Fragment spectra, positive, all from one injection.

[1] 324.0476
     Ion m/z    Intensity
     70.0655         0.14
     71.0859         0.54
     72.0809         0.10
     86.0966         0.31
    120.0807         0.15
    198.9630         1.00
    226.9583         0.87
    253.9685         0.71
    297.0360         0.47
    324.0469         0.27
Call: Formula candidates: C13H14N3O3S2+, score 0.49. Losses from the precursor: HCN to 297.0360. By mass alone: 120.0807 C8H10N+, 86.0966 C5H12N+, 72.0809 C4H10N+, 71.0859 C5H11+, 70.0655 C4H8N+. Possible markers: 86.0966 (leucine or isoleucine immonium). Retention 199 s.

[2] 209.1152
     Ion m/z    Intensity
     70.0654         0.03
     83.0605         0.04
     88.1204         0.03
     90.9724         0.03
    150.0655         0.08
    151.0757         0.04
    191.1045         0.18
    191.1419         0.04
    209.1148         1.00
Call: Formula candidates: C8H13N6O+, score 0.48. Losses from the precursor: H2O to 191.1045. By mass alone: 151.0757 C9H11O2+, 150.0655 C7H8N3O+, 70.0654 C4H8N+. Possible markers: 70.0654 (proline immonium). Retention 214 s.

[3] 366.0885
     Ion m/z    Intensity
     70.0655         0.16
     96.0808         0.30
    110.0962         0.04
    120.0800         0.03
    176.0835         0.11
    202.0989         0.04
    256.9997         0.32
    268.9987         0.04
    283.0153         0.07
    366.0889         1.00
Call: Formula candidates: C20H17NO4P+, score 0.82. Assuming C20H17NO4P+: peaks explained: 283.0153 C15H8O4P+, 120.0800 C8H10N+, 96.0808 C6H10N+, 70.0655 C4H8N+. Retention 229 s.

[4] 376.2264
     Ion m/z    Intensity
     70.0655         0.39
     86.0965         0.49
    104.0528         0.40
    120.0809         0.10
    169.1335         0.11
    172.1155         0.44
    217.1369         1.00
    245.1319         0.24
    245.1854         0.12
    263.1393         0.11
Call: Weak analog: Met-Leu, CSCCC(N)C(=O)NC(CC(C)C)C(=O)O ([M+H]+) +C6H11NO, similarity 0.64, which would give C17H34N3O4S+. Formula candidates: C17H34N3O4S+, score 0.51. Top candidate: [M+H]+ of C17H33N3O4S. Assuming C17H34N3O4S+: main product ions: 245.1854 C12H25N2O3+, 245.1319 C11H21N2O2S+, 217.1369 C10H21N2OS+, 172.1155 C9H18NS+, 169.1335 C9H17N2O+, 120.0809 C8H10N+, 104.0528 C4H10NS+, 86.0965 C5H12N+, 70.0655 C4H8N+. Retention 190 s.

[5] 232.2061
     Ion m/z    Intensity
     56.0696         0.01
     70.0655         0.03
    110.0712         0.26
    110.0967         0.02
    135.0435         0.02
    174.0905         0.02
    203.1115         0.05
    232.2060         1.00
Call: The ion is C16H26N+. Another ion of the same compound would help confirm this. Retention 253 s.

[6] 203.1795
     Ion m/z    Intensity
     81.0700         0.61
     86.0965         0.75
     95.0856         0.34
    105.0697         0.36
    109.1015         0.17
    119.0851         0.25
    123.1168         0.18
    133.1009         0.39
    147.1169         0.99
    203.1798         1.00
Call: Losses from the precursor: C4H8 to 147.1169. By mass alone: 147.1169 C11H15+, 133.1009 C10H13+, 123.1168 C9H15+, 119.0851 C9H11+, 109.1015 C8H13+, 105.0697 C8H9+, 95.0856 C7H11+, 81.0700 C6H9+. Retention 235 s.

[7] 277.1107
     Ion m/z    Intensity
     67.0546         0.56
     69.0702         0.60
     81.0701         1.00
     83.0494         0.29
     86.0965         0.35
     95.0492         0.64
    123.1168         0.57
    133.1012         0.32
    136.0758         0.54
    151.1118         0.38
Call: Formula candidates: C15H18ClN2O+, score 0.44. By mass alone: 151.1118 C10H15O+, 136.0758 C8H10NO+, 133.1012 C10H13+, 123.1168 C9H15+, 95.0492 C6H7O+, 86.0965 C5H12N+, 83.0494 C5H7O+, 81.0701 C6H9+, 69.0702 C5H9+, 67.0546 C5H7+. Possible markers: 136.0758 (tyrosine immonium), 86.0965 (leucine or isoleucine immonium). Retention 187 s.

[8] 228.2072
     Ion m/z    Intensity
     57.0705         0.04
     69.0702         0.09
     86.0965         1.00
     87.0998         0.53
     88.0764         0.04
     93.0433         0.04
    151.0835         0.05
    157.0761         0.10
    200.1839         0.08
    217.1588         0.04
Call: By mass alone: 86.0965 C5H12N+, 69.0702 C5H9+. Possible markers: 86.0965 (leucine or isoleucine immonium). Retention 203 s.

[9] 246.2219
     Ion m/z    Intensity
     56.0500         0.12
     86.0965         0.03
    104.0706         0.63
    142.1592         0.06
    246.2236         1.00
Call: By mass alone: 142.1592 C9H20N+, 86.0965 C5H12N+, 56.0500 C3H6N+. Retention 240 s.

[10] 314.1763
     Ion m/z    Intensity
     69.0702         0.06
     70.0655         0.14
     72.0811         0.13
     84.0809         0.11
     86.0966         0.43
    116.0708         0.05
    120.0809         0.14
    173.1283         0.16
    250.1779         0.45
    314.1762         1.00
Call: By mass alone: 120.0809 C8H10N+, 116.0708 C5H10NO2+, 86.0966 C5H12N+, 84.0809 C5H10N+, 72.0811 C4H10N+, 70.0655 C4H8N+, 69.0702 C5H9+. Possible markers: 120.0809 (phenylalanine immonium), 86.0966 (leucine or isoleucine immonium), 84.0809 (lysine or pipecolate immonium). Retention 194 s.

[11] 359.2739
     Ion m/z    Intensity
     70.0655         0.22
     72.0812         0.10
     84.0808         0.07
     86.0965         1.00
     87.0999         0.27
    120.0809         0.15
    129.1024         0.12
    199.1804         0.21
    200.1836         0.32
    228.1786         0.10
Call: Tentatively Leu-Leu-Ile, CCC(C)C(NC(=O)C(CC(C)C)NC(=O)C(N)CC(C)C)C(=O)O or a related isomer (C18H35N3O4, [M+H]+). What was isolated is the M+1 isotope of that ion. Retention 193 s.

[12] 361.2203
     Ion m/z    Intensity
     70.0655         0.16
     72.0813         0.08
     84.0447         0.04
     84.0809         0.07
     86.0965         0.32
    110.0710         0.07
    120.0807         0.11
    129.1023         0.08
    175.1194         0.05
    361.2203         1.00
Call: Formula candidates: C14H29N6O5+, score 0.08. By mass alone: 129.1023 C6H13N2O+, 120.0807 C8H10N+, 110.0710 C5H8N3+, 86.0965 C5H12N+, 84.0809 C5H10N+, 84.0447 C4H6NO+, 72.0813 C4H10N+, 70.0655 C4H8N+. Possible markers: 120.0807 (phenylalanine immonium), 110.0710 (histidine immonium), 86.0965 (leucine or isoleucine immonium). Retention 196 s.

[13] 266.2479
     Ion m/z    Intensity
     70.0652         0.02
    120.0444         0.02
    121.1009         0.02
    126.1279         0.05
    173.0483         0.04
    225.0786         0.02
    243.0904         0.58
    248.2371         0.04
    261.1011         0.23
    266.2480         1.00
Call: Best ion formula, uncertain: C17H32NO+. Retention 233 s.

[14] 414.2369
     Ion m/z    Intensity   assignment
     70.0654         0.14     C4H8N+
     72.0811         0.16    C4H10N+
     86.0965         0.28    C5H12N+
    120.0810         0.23    C8H10N+
    121.0841         0.11
    154.0837         0.09 C6H13NNaO2+
    164.0687         0.12 C7H11NNaO2+
    188.0681         0.43 C9H11NNaO2+
    267.1686         0.32 C12H24N2NaO3+ (C9H9NO lost)
    414.2362         1.00  precursor
Call: Tentatively Leu-Ile-Phe, CCC(C)C(NC(=O)C(N)CC(C)C)C(=O)NC(Cc1ccccc1)C(=O)O or a related isomer (C21H33N3O4, [M+Na]+). Retention 204 s.
Ranked candidates for C21H33N3O4 [M+Na]+: Leu-Leu-Phe, CC(C)CC(N)C(=O)NC(CC(C)C)C(=O)NC(Cc1ccccc1)C(=O)O 0.04; Ile-Leu-Phe, CCC(C)C(N)C(=O)NC(CC(C)C)C(=O)NC(Cc1ccccc1)C(=O)O 0.04; Leu-Ile-Phe, CCC(C)C(NC(=O)C(N)CC(C)C)C(=O)NC(Cc1ccccc1)C(=O)O 0.03; other 0.89

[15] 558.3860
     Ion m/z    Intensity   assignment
     70.0655         0.11     C4H8N+
     72.0812         0.09    C4H10N+
     86.0965         1.00    C5H12N+
    120.0804         0.09    C8H10N+
    173.1286         0.12 C8H17N2O2+
    199.1805         0.32 C11H23N2O+
    201.1232         0.19 C9H17N2O3+
    219.1337         0.15 C9H19N2O4+
    227.1751         0.46 C12H23N2O2+
    340.2589         0.07 C18H34N3O3+
Call: Tentatively CCC(C)C(NC(=O)C(N)CC(C)C)C(=O)NC(CO)C(=O)NC(CC(C)C)C(=O)NC(CC(C)C)C(=O)O or a related isomer (C27H51N5O7, [M+H]+). Retention 228 s.

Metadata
Source given for the study: environmental samples
Acquired on: Q Exactive
Sample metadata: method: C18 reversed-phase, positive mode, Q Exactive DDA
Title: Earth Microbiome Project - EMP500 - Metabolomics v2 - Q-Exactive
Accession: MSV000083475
